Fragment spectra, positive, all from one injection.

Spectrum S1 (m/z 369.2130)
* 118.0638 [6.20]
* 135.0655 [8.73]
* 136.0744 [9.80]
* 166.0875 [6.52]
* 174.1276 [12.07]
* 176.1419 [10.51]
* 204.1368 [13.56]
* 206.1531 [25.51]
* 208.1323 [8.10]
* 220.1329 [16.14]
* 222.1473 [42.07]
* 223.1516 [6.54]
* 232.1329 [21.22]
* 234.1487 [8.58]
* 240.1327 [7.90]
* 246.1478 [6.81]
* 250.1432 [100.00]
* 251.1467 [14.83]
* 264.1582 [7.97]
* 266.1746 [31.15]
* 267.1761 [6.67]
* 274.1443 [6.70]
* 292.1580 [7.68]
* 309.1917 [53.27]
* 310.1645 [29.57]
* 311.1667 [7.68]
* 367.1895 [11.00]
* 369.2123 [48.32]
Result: Formula candidates: C17H29N4O5+, score 0.16. Mass differences fit C2H4O2 to 309.1917. By mass alone: 174.1276 C12H16N+. tR 2.8 min.

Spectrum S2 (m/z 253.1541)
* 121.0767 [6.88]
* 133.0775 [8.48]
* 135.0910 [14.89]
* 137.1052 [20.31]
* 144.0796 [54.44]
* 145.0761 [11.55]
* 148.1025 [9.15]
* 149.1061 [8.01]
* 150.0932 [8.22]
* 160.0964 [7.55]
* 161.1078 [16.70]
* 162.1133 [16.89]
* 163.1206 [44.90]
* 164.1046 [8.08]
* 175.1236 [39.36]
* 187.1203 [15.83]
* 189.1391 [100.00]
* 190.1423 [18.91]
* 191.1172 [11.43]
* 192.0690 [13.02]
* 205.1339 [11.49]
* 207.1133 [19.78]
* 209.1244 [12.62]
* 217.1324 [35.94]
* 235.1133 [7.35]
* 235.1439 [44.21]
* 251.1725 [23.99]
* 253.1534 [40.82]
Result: Likely formula C13H20N2O3 ([M+H]+, ion C13H21N2O3+). tR 2.8 min.

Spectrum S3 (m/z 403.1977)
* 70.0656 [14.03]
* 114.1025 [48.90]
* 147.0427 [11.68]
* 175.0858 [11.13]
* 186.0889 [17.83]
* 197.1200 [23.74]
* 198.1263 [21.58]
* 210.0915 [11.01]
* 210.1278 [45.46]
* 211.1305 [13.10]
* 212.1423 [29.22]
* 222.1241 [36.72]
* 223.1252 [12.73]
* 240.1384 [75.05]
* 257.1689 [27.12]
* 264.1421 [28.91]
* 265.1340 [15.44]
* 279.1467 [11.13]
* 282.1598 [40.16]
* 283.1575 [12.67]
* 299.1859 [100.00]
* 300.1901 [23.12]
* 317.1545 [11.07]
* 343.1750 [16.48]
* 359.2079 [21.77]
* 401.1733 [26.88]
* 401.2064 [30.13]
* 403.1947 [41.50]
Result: Formula candidates: C20H27N4O5+, score 0.18. Mass differences fit CO2 to 359.2079, C2H4O2 to 343.1750. By mass alone: 70.0656 C4H8N+. tR 2.9 min.

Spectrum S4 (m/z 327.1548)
* 136.0386 [12.59] <C7H6NO2+>
* 137.0696 [8.84] <C7H9N2O+>
* 138.0541 [8.22] <C7H8NO2+>
* 144.0795 [13.40] <C10H10N+>
* 146.0598 [8.48] <C9H8NO+>
* 150.0543 [14.81] <C8H8NO2+>
* 150.1236 [8.39]
* 166.0500 [11.96] <C8H8NO3+>
* 178.1226 [43.99] <C11H16NO+>
* 194.1182 [16.70]
* 203.1164 [8.44] <C12H15N2O+>
* 220.1321 [11.55] <C13H18NO2+>
* 222.1115 [99.27] <C12H16NO3+>
* 223.1161 [9.30]
* 224.1274 [25.15] <C12H18NO3+>
* 234.1120 [13.81] <C13H16NO3+>
* 237.1217 [13.22] <C12H17N2O3+>
* 238.1031 [9.66]
* 249.1236 [21.48] <C13H17N2O3+>
* 250.1065 [100.00] <C13H16NO4+>
* 251.1081 [10.65]
* 261.1585 [18.41]
* 264.1218 [22.20] <C14H18NO4+>
* 274.1069 [34.42] <C15H16NO4+>
* 292.1178 [35.47] <C15H18NO5+>
* 307.1628 [14.17]
* 325.1497 [20.17]
* 325.2136 [8.71]
Result: Likely formula C15H22N2O6 ([M+H]+, ion C15H23N2O6+). tR 3.1 min.

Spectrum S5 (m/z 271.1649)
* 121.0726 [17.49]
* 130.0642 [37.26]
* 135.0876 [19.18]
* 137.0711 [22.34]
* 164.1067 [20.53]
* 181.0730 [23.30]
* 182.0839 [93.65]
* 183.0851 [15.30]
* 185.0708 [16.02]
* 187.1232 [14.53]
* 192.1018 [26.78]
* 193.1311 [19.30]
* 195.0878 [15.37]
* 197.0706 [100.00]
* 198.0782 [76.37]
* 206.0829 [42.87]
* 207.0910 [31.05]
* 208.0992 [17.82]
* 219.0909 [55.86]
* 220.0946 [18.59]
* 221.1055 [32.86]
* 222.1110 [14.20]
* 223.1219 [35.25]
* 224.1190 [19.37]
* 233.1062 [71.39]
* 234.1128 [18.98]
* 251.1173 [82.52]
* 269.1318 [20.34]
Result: By mass alone: 164.1067 C10H14NO+. tR 3.1 min.

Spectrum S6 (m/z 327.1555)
* 108.0457 [10.52]
* 122.0592 [12.57] <C7H8NO+>
* 138.0557 [9.96]
* 147.0441 [14.69] <C9H7O2+>
* 150.0546 [9.96] <C8H8NO2+>
* 160.0389 [18.98] <C9H6NO2+>
* 166.0481 [24.49] <C8H8NO3+>
* 178.1214 [37.33] <C11H16NO+>
* 182.1175 [9.46] <C10H16NO2+>
* 194.1177 [20.64] <C11H16NO2+>
* 210.1147 [10.80] <C14H14N2+•>
* 222.1118 [91.26] <C12H16NO3+>
* 223.1158 [15.42]
* 224.1272 [25.98] <C12H18NO3+>
* 225.1264 [11.46]
* 234.1168 [12.63]
* 236.1265 [9.41] <C13H18NO3+>
* 237.1230 [14.36] <C12H17N2O3+>
* 246.1179 [10.57]
* 249.1223 [20.42] <C13H17N2O3+>
* 250.1068 [100.00] <C13H16NO4+>
* 251.1089 [22.49]
* 264.1211 [28.15] <C14H18NO4+>
* 274.1081 [39.84]
* 275.1113 [9.91]
* 292.1181 [27.66] <C15H18NO5+>
* 307.1629 [9.68]
* 325.1689 [11.30]
Result: Likely formula C15H22N2O6 ([M+H]+, ion C15H23N2O6+). tR 3.1 min.

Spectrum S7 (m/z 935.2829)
* 111.0438 [3.60]
* 127.0376 [3.10]
* 147.0432 [99.76] <C9H7O2+>
* 148.0475 [8.81]
* 165.0547 [3.20]
* 169.0482 [4.62] <C8H9O4+>
* 193.0491 [19.89] <C10H9O4+>
* 213.0903 [4.96] <C14H13O2+>
* 231.1010 [3.72]
* 257.0805 [4.78] <C15H13O4+>
* 275.0900 [5.25] <C15H15O5+>
* 293.1020 [100.00] <C15H17O6+>
* 294.1039 [16.44]
* 301.0689 [3.15]
* 317.0652 [94.09] <C16H13O7+>
* 318.0685 [18.79]
* 319.0807 [17.49] <C16H15O7+>
* 320.0859 [3.21]
* 411.1067 [4.71] <C22H19O8+>
* 479.1190 [15.44]
* 480.1230 [3.90]
* 771.2131 [12.20]
* 772.2209 [5.04]
* 933.2680 [8.75]
Result: Tentative composition C43H51O23+. tR 3.3 min.

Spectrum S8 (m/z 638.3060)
* 114.1043 [6.29]
* 123.0418 [6.51]
* 147.0428 [24.61] <C9H7O2+>
* 167.0354 [6.51]
* 222.1120 [100.00] <C12H16NO3+>
* 223.1182 [18.16]
* 236.1230 [6.79] <C8H18N3O5+>
* 278.1496 [6.65] <C14H20N3O3+>
* 293.1049 [12.23] <C21H13N2+>
* 293.1851 [68.46] <C16H25N2O3+>
* 294.1873 [8.80]
* 307.1612 [6.01]
* 317.0648 [8.15] <C16H13O7+>
* 325.1098 [7.65]
* 336.1720 [6.22] <C25H22N+>
* 386.1574 [6.22] <C21H24NO6+>
* 399.1964 [6.01] <C20H31O8+>
* 456.2508 [96.88] <C30H34NO3+>
* 457.2437 [33.25]
* 458.2372 [9.30] <C22H36NO9+>
* 474.2597 [65.28]
* 475.1654 [6.58] <C23H27N2O9+>
* 475.2615 [27.76]
* 635.2750 [7.51]
* 635.3159 [17.38]
* 636.2485 [15.03]
* 636.3231 [23.18]
* 638.3010 [31.25] <C34H44N3O9+ (precursor)>
Result: Tentatively O=C(CCc1ccc(O)c(O)c1)NCCCCN(CCCNC(=O)CCc1ccc(O)c(O)c1)C(=O)CCc1ccc(O)c(O)c1 (C34H43N3O9, [M+H]+). Likely class: Phenols. tR 3.6 min.
Ranked candidates for C34H43N3O9 [M+H]+: 0.56 O=C(CCc1ccc(O)c(O)c1)NCCCCN(CCCNC(=O)CCc1ccc(O)c(O)c1)C(=O)CCc1ccc(O)c(O)c1; 0.44 not listed

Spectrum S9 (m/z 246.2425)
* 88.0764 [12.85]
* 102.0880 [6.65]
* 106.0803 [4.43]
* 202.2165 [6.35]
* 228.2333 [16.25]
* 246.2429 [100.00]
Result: Composition C14H32NO2+; not identified further. This scan alone may not settle the call. tR 4.6 min.

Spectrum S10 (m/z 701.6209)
* 122.0942 [4.59]
* 131.0810 [6.41] <C5H11N2O2+>
* 355.2972 [8.17] <C25H39O+>
* 384.3264 [100.00] <C26H42NO+>
* 385.3299 [28.93]
* 401.3539 [43.21]
* 402.3519 [16.35]
* 665.5978 [28.52] <C44H77N2O2+>
* 666.6046 [18.69] <C44H78N2O2+•>
Result: Tentative composition C44H81N2O4+. Likely class: Fatty Acyls. tR 9.1 min.
Ranked candidates for C44H80N2O4 [M+H]+: 0.28 CCCCCCC(O)CCCCCCCCCCC(=O)NCc1cccc(CNC(=O)CCCCCCCCCCC(O)CCCCCC)c1; 0.17 CCCCCCC(O)CCCCCCCCCCC(=O)NCc1ccc(CNC(=O)CCCCCCCCCCC(O)CCCCCC)cc1; 0.03 CCCCCCCC(O)CCCCCCCCCC(=O)NCc1cccc(CNC(=O)CCCCCCCCCC(O)CCCCCCC)c1; 0.52 not listed

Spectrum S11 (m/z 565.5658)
* 281.2943 [12.74] <C18H37N2+>
* 282.2803 [100.00]
* 283.2825 [19.03]
* 299.3058 [35.67] <C18H39N2O+>
* 300.3115 [7.42]
* 309.3279 [19.03]
* 310.3100 [89.65] <C20H40NO+>
* 311.3132 [26.03]
* 327.3370 [30.47] <C20H43N2O+>
* 328.3419 [6.34]
* 565.5670 [11.08] <C36H73N2O2+ (precursor)>
Result: Composition C36H73N2O2+; not identified further. Likely class: Fatty Acyls. tR 9.8 min.

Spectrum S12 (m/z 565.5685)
* 281.2947 [12.73] <C18H37N2+>
* 282.2792 [97.95] <C18H36NO+>
* 283.2819 [23.99]
* 299.3056 [23.74] <C18H39N2O+>
* 300.3083 [4.51]
* 309.3267 [15.91] <C20H41N2+>
* 310.3104 [100.00] <C20H40NO+>
* 311.3133 [23.22]
* 327.3373 [21.62] <C20H43N2O+>
* 328.3387 [6.54]
* 565.5665 [11.74] <C36H73N2O2+ (precursor)>
Result: [M+H]+ of C36H72N2O2; probably N-[2-(hexadecanoylamino)ethyl]octadecanamide, CCCCCCCCCCCCCCCCCC(=O)NCCNC(=O)CCCCCCCCCCCCCCC or a near isomer. Likely class: Fatty Acyls. tR 9.8 min.
Ranked candidates for C36H72N2O2 [M+H]+: 0.73 N-[2-(hexadecanoylamino)ethyl]octadecanamide, CCCCCCCCCCCCCCCCCC(=O)NCCNC(=O)CCCCCCCCCCCCCCC; 0.27 not listed

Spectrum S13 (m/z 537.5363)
* 281.2939 [19.02] <C18H37N2+>
* 282.2785 [100.00] <C18H36NO+>
* 283.2814 [17.31]
* 299.3053 [17.08] <C18H39N2O+>
* 300.3098 [4.93]
Result: Tentatively N-[2-(hexadecanoylamino)ethyl]hexadecanamide, CCCCCCCCCCCCCCCC(=O)NCCNC(=O)CCCCCCCCCCCCCCC or a related isomer (C34H68N2O2, [M+H]+). tR 11.5 min.
Ranked candidates for C34H68N2O2 [M+H]+: 0.68 N-[2-(hexadecanoylamino)ethyl]hexadecanamide, CCCCCCCCCCCCCCCC(=O)NCCNC(=O)CCCCCCCCCCCCCCC; 0.32 not listed

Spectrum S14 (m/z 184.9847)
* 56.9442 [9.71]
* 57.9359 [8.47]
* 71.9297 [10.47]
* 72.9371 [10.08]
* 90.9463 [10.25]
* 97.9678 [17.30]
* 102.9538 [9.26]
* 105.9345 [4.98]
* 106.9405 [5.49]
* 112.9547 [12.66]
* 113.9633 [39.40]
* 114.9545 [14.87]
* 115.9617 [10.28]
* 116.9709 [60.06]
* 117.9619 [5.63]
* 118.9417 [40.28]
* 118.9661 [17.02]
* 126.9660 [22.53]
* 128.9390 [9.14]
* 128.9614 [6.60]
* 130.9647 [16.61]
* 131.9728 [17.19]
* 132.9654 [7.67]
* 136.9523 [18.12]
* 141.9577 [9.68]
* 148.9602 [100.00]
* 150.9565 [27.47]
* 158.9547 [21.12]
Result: Reads as inorganic or metal-containing ion. tR 12.3 min.

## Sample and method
Organism: Solanum tuberosum
Mass spectrometer: maXis
Preparation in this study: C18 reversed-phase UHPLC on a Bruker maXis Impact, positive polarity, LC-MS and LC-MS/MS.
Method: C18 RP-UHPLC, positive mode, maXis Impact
Dataset: Food potato 2018
MassIVE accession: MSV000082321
